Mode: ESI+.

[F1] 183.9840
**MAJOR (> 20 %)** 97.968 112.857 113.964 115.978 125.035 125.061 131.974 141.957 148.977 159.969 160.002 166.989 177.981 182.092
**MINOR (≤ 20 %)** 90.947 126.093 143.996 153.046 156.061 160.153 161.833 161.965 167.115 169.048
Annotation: Reads as inorganic or metal-containing ion. This scan alone may not settle the call. Confidence 0.71. Elutes at 1.3 min.

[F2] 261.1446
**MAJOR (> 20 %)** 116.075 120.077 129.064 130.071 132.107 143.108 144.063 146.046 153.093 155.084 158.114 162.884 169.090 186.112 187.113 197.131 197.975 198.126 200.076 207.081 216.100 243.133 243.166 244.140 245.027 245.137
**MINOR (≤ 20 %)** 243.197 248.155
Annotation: Tentative composition C11H21N2O5+. This ion alone may not settle the call. Elutes at 2.5 min.

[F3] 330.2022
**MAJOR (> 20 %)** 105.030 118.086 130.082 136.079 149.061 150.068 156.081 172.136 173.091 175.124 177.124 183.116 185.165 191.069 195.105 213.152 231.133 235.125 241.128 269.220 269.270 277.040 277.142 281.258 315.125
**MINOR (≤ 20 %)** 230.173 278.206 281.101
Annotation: Low-mass fragments fit 156.081 C11H10N+, 118.086 C5H12NO2+. Elutes at 2.5 min.

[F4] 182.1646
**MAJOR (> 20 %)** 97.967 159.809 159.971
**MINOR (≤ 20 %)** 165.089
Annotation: Tentative composition C10H20N3+. This scan alone may not settle the call. Some main peaks are unassigned, so the spectrum may be mixed. Elutes at 4.5 min.

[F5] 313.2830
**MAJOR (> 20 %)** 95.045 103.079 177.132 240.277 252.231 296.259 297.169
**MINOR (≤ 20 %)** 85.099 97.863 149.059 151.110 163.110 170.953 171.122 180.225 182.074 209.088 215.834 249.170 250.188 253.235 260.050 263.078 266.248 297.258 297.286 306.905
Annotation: Ranked ion formulas (unconfirmed): C18H37N2O2+ 0.39. Elutes at 4.9 min.

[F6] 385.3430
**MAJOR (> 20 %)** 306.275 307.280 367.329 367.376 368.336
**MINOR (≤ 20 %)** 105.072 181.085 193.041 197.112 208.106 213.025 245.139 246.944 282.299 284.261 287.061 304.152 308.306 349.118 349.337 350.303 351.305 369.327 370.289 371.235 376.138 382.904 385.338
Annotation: Tentative composition C22H45N2O3+. Elutes at 4.9 min.

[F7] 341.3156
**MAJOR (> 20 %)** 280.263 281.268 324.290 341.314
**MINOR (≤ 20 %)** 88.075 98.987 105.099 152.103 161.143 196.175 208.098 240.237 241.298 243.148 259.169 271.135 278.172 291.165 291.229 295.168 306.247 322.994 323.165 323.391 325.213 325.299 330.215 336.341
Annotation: Mass differences fit NH3 to 324.290. Low-mass fragments fit 88.075 C4H10NO+. Elutes at 5.4 min.

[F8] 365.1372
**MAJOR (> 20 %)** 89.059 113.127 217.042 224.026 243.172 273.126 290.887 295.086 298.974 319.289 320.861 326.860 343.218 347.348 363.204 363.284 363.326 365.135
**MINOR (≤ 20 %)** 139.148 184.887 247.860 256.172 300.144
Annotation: Low-mass fragments fit 139.148 C10H19+, 89.059 C4H9O2+. Elutes at 7.8 min.

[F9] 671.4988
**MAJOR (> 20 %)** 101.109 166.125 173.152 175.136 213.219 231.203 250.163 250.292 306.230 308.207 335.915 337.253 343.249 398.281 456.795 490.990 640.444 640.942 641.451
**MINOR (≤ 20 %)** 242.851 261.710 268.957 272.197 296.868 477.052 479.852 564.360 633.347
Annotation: Low-mass fragments fit 101.109 C5H13N2+. Elutes at 9.3 min.

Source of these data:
Organism: Homo sapiens
Acquired on: maXis
Material: skin swab, Arm
Clinical group: healthy
Treatment: personal products resumed
Method: C18 positive ESI, maXis Q-TOF
Time: week 9
Project: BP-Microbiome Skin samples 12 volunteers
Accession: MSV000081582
